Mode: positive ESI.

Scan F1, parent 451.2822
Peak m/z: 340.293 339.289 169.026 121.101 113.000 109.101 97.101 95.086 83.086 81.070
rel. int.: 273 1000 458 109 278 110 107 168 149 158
ion: - [C21H39O3+] [C4H10O5P+] [C9H13+] [CH6O4P+] [C8H13+] [C7H13+] [C7H11+] [C6H11+] [C6H9+]
ID: Tentatively CCCCCCCCC=CCCCCCCCC(=O)OCC(O)COP(=O)(O)OC or a related isomer (C22H43O7P, [M+H]+). Retention time: 331 s.
Ranked candidates for C22H43O7P [M+H]+: CCCCCCCCC=CCCCCCCCC(=O)OCC(O)COP(=O)(O)OC, p=0.63 | CCCCCCCCC=CCCCCCCCC(=O)OC(CO)COP(=O)(O)OC, p=0.08 | none of these, p=0.29

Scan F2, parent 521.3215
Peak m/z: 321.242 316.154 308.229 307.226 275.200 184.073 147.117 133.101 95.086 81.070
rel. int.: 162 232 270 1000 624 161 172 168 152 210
ion: [C20H33O3+] [C18H22NO4+] - [C19H31O3+] [C18H27O2+] [C9H12O4+•] [C11H15+] [C10H13+] [C7H11+] [C6H9+]
ID: Likely formula C28H41NO7 ([M+NH4]+, ion C28H45N2O7+). Retention time: 329 s.

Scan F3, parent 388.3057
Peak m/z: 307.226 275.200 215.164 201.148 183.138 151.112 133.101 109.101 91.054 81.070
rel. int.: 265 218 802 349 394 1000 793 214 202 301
ion: [C19H31O3+ loss of C2H11NO2] [C18H27O2+] [C12H23O3+] [C11H21O3+] [C11H19O2+] [C10H15O+] [C10H13+] [C8H13+] [C7H7+] [C6H9+]
ID: Likely formula C21H38O5 ([M+NH4]+, ion C21H42NO5+). Retention time: 329 s.

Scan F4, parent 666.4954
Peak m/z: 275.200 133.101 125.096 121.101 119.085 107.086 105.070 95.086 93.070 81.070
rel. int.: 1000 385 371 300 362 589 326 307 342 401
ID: Small ions: 133.101 C10H13+, 121.101 C9H13+, 119.085 C9H11+, 107.086 C8H11+, 105.070 C8H9+, 95.086 C7H11+, 93.070 C7H9+, 81.070 C6H9+. Tentative formulas, best first: C38H68NO8+ (score 0.35, explains 100%). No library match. Retention time: 339 s.

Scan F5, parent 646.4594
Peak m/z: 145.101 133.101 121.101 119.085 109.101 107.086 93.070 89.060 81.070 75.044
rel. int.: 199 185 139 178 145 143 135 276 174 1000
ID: Small ions: 145.101 C11H13+, 133.101 C10H13+, 121.101 C9H13+, 119.085 C9H11+, 109.101 C8H13+, 107.086 C8H11+, 93.070 C7H9+, 89.060 C4H9O2+, 81.070 C6H9+, 75.044 C3H7O2+. Possible markers: 89.060 (polyethylene glycol unit). Tentative formulas, best first: C38H65NO5P+ (score 0.15, explains 100%). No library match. Retention time: 341 s.

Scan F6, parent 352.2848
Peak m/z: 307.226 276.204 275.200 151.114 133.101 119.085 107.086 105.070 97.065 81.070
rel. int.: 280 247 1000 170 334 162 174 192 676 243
ion: [C19H31O3+ loss of C2H7N] - [C18H27O2+ loss of C3H11NO] - [C10H13+] [C9H11+] [C8H11+] [C8H9+] [C6H9O+] [C6H9+]
ID: Tentative composition C21H38NO3+. Retention time: 328 s.

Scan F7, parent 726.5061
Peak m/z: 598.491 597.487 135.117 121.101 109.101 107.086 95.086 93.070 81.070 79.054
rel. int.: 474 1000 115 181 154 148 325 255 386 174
ion: - - [C10H15+] [C9H13+] [C8H13+] [C8H11+] [C7H11+] [C7H9+] [C6H9+] [C6H7+]
ID: Tentatively CCC=CCC=CCC=CCCCCCCCC(=O)OC(COC(=O)CCCCCCCC=CCC=CCCCCC)COP(=O)(O)OC or a related isomer (C40H69O8P, [M+NH4]+). Likely class: Glycerophospholipids. Retention time: 328 s.
Ranked candidates for C40H69O8P [M+NH4]+: CCC=CCC=CCC=CCCCCCCCC(=O)OC(COC(=O)CCCCCCCC=CCC=CCCCCC)COP(=O)(O)OC, p=0.65 | CCC=CCC=CCC=CCCCCCCCCCC(=O)OC(COC(=O)CCCCCCCC=CCC=CCCC)COP(=O)(O)OC, p=0.04 | none of these, p=0.31

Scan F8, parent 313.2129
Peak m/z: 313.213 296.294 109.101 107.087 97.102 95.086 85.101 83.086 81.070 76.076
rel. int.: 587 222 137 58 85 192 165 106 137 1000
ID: The ion is C19H30NaO2+. Another ion of the same compound would help confirm this. Retention time: 334 s.

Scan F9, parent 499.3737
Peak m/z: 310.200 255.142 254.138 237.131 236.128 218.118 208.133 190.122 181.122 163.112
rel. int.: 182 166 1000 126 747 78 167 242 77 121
ion: [C17H28NO4+] - [C13H20NO4+] - [C13H18NO3+] [C13H16NO2+] [C12H18NO2+] [C12H16NO+] [C11H17O2+] [C11H15O+]
ID: Tentative composition C27H51N2O6+. Retention time: 341 s.

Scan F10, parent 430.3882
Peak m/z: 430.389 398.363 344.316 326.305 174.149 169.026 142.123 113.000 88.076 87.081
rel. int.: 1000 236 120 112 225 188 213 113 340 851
ion: [C25H52NO4+ precursor] [C24H48NO3+ loss of CH4O] [C20H42NO3+ loss of C5H10O] [C20H40NO2+] [C9H20NO2+] - [C8H16NO+] - [C4H10NO+] [C5H11O+]
ID: Tentative composition C25H52NO4+. Retention time: 330 s.

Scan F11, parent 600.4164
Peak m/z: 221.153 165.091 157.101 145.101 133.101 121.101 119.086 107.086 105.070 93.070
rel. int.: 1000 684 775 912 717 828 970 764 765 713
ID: Small ions: 157.101 C12H13+, 145.101 C11H13+, 133.101 C10H13+, 121.101 C9H13+, 119.086 C9H11+, 107.086 C8H11+, 105.070 C8H9+, 93.070 C7H9+. Tentative formulas, best first: C36H59NO4P+ (score 0.13, explains 100%). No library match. Retention time: 339 s.

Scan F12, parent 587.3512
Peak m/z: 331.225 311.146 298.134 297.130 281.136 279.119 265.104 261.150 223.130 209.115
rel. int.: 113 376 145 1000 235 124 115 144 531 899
ion: - [C14H24NaO6+] - [C13H22NaO6+] [C13H22NaO5+] [C13H20NaO5+] [C12H18NaO5+] [C16H21O3+] [C11H20NaO3+] [C10H18NaO3+]
ID: Likely formula C32H52O8 ([M+Na]+, ion C32H52NaO8+). Another ion of the same compound would help confirm this. Retention time: 337 s.

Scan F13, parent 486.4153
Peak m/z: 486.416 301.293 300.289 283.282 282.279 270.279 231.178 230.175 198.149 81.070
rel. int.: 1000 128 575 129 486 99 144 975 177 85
ion: [C28H56NO5+ precursor] - [C18H38NO2+] - [C18H36NO+] [C17H36NO+] - [C12H24NO3+] [C11H20NO2+] [C6H9+]
ID: Tentatively the lipid Cer 28:1;O4 (C28H55NO5, [M+H]+). Retention time: 334 s.

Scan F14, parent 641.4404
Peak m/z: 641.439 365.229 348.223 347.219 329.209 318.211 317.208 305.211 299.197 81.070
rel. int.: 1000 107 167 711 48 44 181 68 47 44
ion: [C37H62NaO7+ precursor] - - - - - [C18H30NaO3+] - [C18H28NaO2+] [C6H9+]
ID: Likely formula C37H62O7 ([M+Na]+, ion C37H62NaO7+). Retention time: 335 s.

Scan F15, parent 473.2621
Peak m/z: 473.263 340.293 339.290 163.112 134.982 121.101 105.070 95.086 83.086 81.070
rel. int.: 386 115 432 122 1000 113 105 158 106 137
ion: [C22H43NaO7P+ precursor] - - [C11H15O+] [CH5NaO4P+] [C9H13+] [C8H9+] [C7H11+] [C6H11+] [C6H9+]
ID: Tentatively CCCCCCCCC=CCCCCCCCC(=O)OCC(O)COP(=O)(O)OC or a related isomer (C22H43O7P, [M+Na]+). Retention time: 331 s.
Ranked candidates for C22H43O7P [M+Na]+: CCCCCCCCC=CCCCCCCCC(=O)OCC(O)COP(=O)(O)OC, p=0.36 | CCCCCCCCC=CCCCCCCCC(=O)OC(CO)COP(=O)(O)OC, p=0.16 | none of these, p=0.48

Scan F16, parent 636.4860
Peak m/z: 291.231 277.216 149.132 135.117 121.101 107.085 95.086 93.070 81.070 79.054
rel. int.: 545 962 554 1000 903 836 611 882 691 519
ion: [C19H31O2+] [C18H29O2+] [C11H17+] [C10H15+] [C9H13+] [C8H11+] [C7H11+] [C7H9+] [C6H9+] [C6H7+]
ID: Tentative composition C37H66NO7+. Retention time: 338 s.

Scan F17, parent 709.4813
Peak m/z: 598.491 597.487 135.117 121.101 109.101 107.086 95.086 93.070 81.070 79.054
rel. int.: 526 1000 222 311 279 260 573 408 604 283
ion: [C37H67NaO4+•] - [C10H15+] [C9H13+] [C8H13+] [C8H11+] [C7H11+] [C7H9+] [C6H9+] [C6H7+]
ID: The ion is C38H71NaO8P+. Likely class: Glycerophospholipids. Retention time: 327 s.

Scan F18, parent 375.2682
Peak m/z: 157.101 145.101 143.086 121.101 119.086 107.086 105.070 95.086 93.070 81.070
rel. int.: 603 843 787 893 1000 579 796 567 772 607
ion: [C12H13+] [C11H13+] [C11H11+] [C9H13+] [C9H11+] [C8H11+] [C8H9+] [C7H11+] [C7H9+] [C6H9+]
ID: Tentative composition C27H35O+. Retention time: 331 s.
Ranked candidates: 3-hydroxy-10'-apo-alpha-carotenal, CC(C=CC=O)=CC=CC=C(C)C=CC=C(C)C=CC1C(C)=CC(O)CC1(C)C as [M+H-H2O]+, p=0.13 | CC(C=CC=O)=CC=CC=C(C)C=CC=C(C)C=CC1C(C)=CC=CC1(C)C as [M+H]+ (in silico), p=0.09 | none of these, p=0.78

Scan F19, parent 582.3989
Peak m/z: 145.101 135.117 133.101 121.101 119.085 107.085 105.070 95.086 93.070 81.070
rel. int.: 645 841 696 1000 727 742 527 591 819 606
ion: [C11H13+] [C10H15+] [C10H13+] [C9H13+] [C9H11+] [C8H11+] [C8H9+] [C7H11+] [C7H9+] [C6H9+]
ID: Likely formula C32H52O8 ([M+NH4]+, ion C32H56NO8+). Retention time: 336 s.

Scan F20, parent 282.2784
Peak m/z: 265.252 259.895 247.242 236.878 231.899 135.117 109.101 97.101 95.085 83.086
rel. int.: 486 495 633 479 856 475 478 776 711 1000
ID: Losses from the precursor: NH3 to 265.252, H2O + NH3 to 247.242. Small ions: 109.101 C8H13+, 97.101 C7H13+, 95.085 C7H11+, 83.086 C6H11+. No formula scored well. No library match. Retention time: 341 s.

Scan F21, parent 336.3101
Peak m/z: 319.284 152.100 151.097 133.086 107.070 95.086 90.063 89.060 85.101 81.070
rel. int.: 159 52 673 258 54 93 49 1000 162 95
ion: [C18H39O4+ loss of NH3] - [C6H15O4+] - [C4H11O3+] [C7H11+] - - [C6H13+] [C6H9+]
ID: Likely Triethylene Glycol Monododecyl Ether, CCCCCCCCCCCCOCCOCCOCCO or a close isomer (C18H38O4, [M+NH4]+). Likely class: Organooxygen compounds. Retention time: 330 s.
Ranked candidates for C18H38O4 [M+NH4]+: Triethylene Glycol Monododecyl Ether, CCCCCCCCCCCCOCCOCCOCCO, p=0.70 | 2-[2-[2-(10-methylundecoxy)ethoxy]ethoxy]ethanol, CC(C)CCCCCCCCCOCCOCCOCCO, p=0.06 | 2-[2-[2-(3-methylundecoxy)ethoxy]ethoxy]ethanol, CCCCCCCCC(C)CCOCCOCCOCCO, p=0.05 | 2-[2-[2-(9-methylundecoxy)ethoxy]ethoxy]ethanol, CCC(C)CCCCCCCCOCCOCCOCCO, p=0.04 | 2-[2-[2-(5-methylundecoxy)ethoxy]ethoxy]ethanol, CCCCCCC(C)CCCCOCCOCCOCCO, p=0.03 | none of these, p=0.12

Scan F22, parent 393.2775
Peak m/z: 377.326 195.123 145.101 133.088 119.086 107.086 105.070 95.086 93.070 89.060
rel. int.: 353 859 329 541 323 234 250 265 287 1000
ion: - - [C11H13+] - [C9H11+] [C8H11+] [C8H9+] [C7H11+] [C7H9+] -
ID: Tentative composition C27H37O2+. Retention time: 332 s.
Ranked candidates for C27H36O2 [M+H]+: 3-hydroxy-10'-apo-alpha-carotenal, CC(C=CC=O)=CC=CC=C(C)C=CC=C(C)C=CC1C(C)=CC(O)CC1(C)C, p=0.37 | none of these, p=0.63

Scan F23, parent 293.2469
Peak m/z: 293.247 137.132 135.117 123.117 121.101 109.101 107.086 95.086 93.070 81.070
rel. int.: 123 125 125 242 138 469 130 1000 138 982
ion: [C19H33O2+ precursor] [C10H17+] [C10H15+] [C9H15+] [C9H13+] [C8H13+] [C8H11+] [C7H11+] [C7H9+] [C6H9+]
ID: Tentatively the lipid FA 18:3 methyl ester (C19H32O2, [M+H]+). Retention time: 330 s.

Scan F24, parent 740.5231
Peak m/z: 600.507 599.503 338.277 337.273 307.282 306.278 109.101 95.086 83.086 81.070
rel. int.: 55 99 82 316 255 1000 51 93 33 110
ion: - [C39H67O4+] - [C21H37O3+] - [C20H36NO+] [C8H13+] [C7H11+] - [C6H9+]
ID: Likely formula C41H74NO8P ([M+H]+, ion C41H75NO8P+). Likely class: Glycerophospholipids. Retention time: 328 s.
Ranked candidates for C41H74NO8P [M+H]+: LNAPE 18:2/N-18:2, CCCCCC=CCC=CCCCCCCCC(=O)NCCOP(=O)(O)OCC(O)COC(=O)CCCCCCCC=CCC=CCCCCC, p=0.30 | none of these, p=0.70

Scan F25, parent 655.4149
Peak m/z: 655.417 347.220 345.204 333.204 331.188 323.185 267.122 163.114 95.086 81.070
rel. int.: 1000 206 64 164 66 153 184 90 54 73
ion: [C37H60NaO8+ precursor] - - - [C18H28NaO4+] - - - [C7H11+] [C6H9+]
ID: Tentative composition C37H60NaO8+. Another ion of the same compound would help confirm this. Retention time: 335 s.

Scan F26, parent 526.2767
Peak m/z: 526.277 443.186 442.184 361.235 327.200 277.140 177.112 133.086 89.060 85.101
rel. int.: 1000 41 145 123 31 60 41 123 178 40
ion: [C28H41NNaO7+ precursor] - [C22H29NNaO7+ loss of C6H12] - - [C14H22NaO4+] - - - [C6H13+]
ID: Likely formula C28H41NO7 ([M+Na]+, ion C28H41NNaO7+). Another ion of the same compound would help confirm this. Retention time: 329 s.

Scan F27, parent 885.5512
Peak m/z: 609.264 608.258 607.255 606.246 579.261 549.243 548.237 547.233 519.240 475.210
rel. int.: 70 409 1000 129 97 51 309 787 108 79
ion: - - [C35H35N4O6+] [C35H34N4O6+•] [C34H35N4O5+] - - [C33H31N4O4+] [C32H31N4O3+] -
ID: Likely formula C55H72N4O6 ([M+H]+, ion C55H73N4O6+). Likely class: Tetrapyrroles and derivatives. Retention time: 341 s.
Ranked candidates for C55H72N4O6 [M+H]+: C=CC1=C(C)C2=NC1=CC1=NC(=C(CC)C1=CO)C=c1[nH]c3c(c1C)C(=O)C(C(=O)OC)C=3C1=NC(=C2)C(C)C1CCC(=O)OCC=C(C)CCCC(C)CCCC(C)CCCC(C)C, p=0.30 | C=CC1=C(C)C2=NC1=CC1=NC(=CC3=NC4=C(C5=NC(=C2)C(C)C5CCC(=O)OCC=C(C)CCCC(C)CCCC(C)CCCC(C)C)C(O)(C(=O)OC)C(=O)C4=C3C)C(CC)=C1C, p=0.07 | C=CC1=C2C=C3N=C(C=c4[nH]c5c(c4C)C(=O)C(C(=O)OC)C=5C4=NC(=CC(=N2)C1=CO)C(C)C4CCC(=O)OCC=C(C)CCCC(C)CCCC(C)CCCC(C)C)C(CC)=C3C, p=0.04 | none of these, p=0.59

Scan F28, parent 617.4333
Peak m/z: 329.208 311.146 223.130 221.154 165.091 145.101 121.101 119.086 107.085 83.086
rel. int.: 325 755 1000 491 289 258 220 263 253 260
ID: Small ions: 145.101 C11H13+, 121.101 C9H13+, 119.086 C9H11+, 107.085 C8H11+, 83.086 C6H11+. No formula scored well. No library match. Retention time: 338 s.

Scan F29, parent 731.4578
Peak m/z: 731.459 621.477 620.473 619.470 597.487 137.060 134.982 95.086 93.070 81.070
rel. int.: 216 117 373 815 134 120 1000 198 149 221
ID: Small ions: 95.086 C7H11+, 93.070 C7H9+, 81.070 C6H9+. No formula scored well. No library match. Retention time: 340 s.

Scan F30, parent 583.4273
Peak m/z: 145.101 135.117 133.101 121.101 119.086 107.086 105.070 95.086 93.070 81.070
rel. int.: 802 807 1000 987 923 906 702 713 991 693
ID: Small ions: 145.101 C11H13+, 135.117 C10H15+, 133.101 C10H13+, 121.101 C9H13+, 119.086 C9H11+, 107.086 C8H11+, 105.070 C8H9+, 95.086 C7H11+, 93.070 C7H9+, 81.070 C6H9+. No formula scored well. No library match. Retention time: 335 s.

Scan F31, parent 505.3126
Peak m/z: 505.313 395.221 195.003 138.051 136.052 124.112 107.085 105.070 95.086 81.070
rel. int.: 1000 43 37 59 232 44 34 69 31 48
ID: Small ions: 124.112 C8H14N+, 107.085 C8H11+, 105.070 C8H9+, 95.086 C7H11+, 81.070 C6H9+. No formula scored well. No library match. Retention time: 335 s.

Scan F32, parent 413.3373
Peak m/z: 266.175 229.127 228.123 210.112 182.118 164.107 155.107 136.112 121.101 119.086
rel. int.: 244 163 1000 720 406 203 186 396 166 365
ion: - - [C11H18NO4+] [C11H16NO3+] [C10H16NO2+] [C10H14NO+] [C9H15O2+] [C9H14N+] [C9H13+] [C9H11+]
ID: Tentative composition C23H45N2O4+. Retention time: 342 s.

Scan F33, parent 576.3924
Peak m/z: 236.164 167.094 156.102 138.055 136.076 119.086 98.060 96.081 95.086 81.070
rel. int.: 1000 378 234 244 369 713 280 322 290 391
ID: Small ions: 119.086 C9H11+, 96.081 C6H10N+, 95.086 C7H11+, 81.070 C6H9+. Tentative formulas, best first: C33H54NO7+ (score 0.14, explains 96%). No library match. Retention time: 337 s.

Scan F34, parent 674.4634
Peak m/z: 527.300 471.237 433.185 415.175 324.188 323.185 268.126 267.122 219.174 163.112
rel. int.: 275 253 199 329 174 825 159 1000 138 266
ion: - - [C23H29O8+] - - [C18H27O5+] - [C14H19O5+] [C15H23O+] [C11H15O+]
ID: Likely CC(C)(C)c1cc(CCC(=O)OCC(CO)(CO)COC(=O)CCc2cc(C(C)(C)C)c(O)c(C(C)(C)C)c2)cc(C(C)(C)C)c1O (C39H60O8, [M+NH4]+). Retention time: 337 s.
Ranked candidates for C39H60O8 [M+NH4]+: CC(C)(C)c1cc(CCC(=O)OCC(CO)(CO)COC(=O)CCc2cc(C(C)(C)C)c(O)c(C(C)(C)C)c2)cc(C(C)(C)C)c1O, p=0.76 | none of these, p=0.24

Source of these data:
Source: Zea mays with Bacillus subtilis
Mass spectrometer: Q-Exactive
Study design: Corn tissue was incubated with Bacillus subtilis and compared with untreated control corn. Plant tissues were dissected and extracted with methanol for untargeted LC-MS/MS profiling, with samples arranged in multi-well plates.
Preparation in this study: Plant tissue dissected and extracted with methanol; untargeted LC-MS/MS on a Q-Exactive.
Material: corn plant tissue
Treatment: Bacillus subtilis inoculation
Extract: methanol
Title: Corn-Bacillus Interaction V
Keywords: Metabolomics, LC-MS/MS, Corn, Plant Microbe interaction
